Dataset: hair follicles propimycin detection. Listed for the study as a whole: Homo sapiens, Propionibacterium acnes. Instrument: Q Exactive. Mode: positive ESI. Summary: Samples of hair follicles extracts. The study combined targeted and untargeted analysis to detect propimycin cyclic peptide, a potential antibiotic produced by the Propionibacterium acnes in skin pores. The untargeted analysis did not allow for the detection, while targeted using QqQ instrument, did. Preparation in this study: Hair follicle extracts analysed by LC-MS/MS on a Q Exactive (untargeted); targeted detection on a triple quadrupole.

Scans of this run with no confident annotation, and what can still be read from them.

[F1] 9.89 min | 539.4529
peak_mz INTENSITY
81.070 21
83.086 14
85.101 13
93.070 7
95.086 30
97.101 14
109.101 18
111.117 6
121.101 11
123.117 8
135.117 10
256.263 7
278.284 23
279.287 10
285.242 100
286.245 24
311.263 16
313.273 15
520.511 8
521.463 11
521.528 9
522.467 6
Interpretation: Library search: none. No confident formula. Fragments with one fitting formula: 135.117 C10H15+, 111.117 C8H15+, 109.101 C8H13+, 97.101 C7H13+, 95.086 C7H11+, 93.070 C7H9+, 85.101 C6H13+, 83.086 C6H11+, 81.070 C6H9+.

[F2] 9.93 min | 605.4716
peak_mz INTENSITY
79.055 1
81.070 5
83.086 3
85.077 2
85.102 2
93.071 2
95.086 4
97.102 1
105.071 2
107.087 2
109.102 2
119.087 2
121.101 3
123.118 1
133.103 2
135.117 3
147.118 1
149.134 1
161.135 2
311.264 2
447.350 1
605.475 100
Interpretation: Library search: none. No confident formula. Fragments with one fitting formula: 135.117 C10H15+, 107.087 C8H11+, 105.071 C8H9+, 97.102 C7H13+, 95.086 C7H11+, 93.071 C7H9+, 85.102 C6H13+, 85.077 C4H9N2+, 83.086 C6H11+, 81.070 C6H9+, 79.055 C6H7+.

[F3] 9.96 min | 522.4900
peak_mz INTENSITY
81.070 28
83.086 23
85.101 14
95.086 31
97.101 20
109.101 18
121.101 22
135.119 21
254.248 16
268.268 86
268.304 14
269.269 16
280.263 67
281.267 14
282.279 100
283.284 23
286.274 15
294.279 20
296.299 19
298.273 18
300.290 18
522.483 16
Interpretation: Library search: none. No confident formula. Fragments with one fitting formula: 109.101 C8H13+, 97.101 C7H13+, 95.086 C7H11+, 85.101 C6H13+, 83.086 C6H11+, 81.070 C6H9+.

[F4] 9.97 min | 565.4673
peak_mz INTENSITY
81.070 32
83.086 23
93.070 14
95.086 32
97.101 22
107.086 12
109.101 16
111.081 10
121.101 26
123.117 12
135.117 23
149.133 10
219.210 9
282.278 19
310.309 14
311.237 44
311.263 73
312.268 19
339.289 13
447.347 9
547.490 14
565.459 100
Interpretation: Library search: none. No confident formula. Fragments with one fitting formula: 149.133 C11H17+, 135.117 C10H15+, 109.101 C8H13+, 107.086 C8H11+, 97.101 C7H13+, 95.086 C7H11+, 93.070 C7H9+, 83.086 C6H11+, 81.070 C6H9+.

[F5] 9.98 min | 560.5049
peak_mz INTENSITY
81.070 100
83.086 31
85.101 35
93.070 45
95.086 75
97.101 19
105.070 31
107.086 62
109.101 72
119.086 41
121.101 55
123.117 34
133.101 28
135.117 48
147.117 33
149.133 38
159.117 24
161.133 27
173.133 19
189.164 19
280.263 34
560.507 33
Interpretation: Ion formula probably C36H66NO3+.
Annotated peaks: 81.070 C6H9+ | 83.086 C6H11+ | 85.101 C6H13+ | 93.070 C7H9+ | 95.086 C7H11+ | 97.101 C7H13+ | 105.070 C8H9+ | 107.086 C8H11+ | 109.101 C8H13+ | 119.086 C9H11+ | 133.101 C10H13+ | 135.117 C10H15+ | 147.117 C11H15+ | 149.133 C11H17+ | 159.117 C12H15+ | 161.133 C12H17+ | 173.133 C13H17+ | 189.164 C14H21+ | 280.263 C18H34NO+ | 560.507 precursor

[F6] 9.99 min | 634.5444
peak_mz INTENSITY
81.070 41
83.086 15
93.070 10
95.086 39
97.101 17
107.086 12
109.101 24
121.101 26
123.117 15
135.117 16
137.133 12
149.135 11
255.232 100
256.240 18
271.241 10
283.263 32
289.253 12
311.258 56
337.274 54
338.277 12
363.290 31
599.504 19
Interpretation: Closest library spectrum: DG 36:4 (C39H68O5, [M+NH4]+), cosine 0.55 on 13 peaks; too weak to name it. Candidate ion formulas, none certain: C39H72NO5+, score 0.15. Fragments with one fitting formula: 137.133 C10H17+, 135.117 C10H15+, 109.101 C8H13+, 107.086 C8H11+, 97.101 C7H13+, 95.086 C7H11+, 93.070 C7H9+, 83.086 C6H11+, 81.070 C6H9+.

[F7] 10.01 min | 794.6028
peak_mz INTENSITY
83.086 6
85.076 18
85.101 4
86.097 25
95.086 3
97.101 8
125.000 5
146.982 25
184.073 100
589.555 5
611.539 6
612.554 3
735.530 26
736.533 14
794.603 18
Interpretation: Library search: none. No confident formula. Neutral losses: C3H9N to 735.530. Fragments with one fitting formula: 97.101 C7H13+, 86.097 C5H12N+, 85.076 C4H9N2+, 83.086 C6H11+.
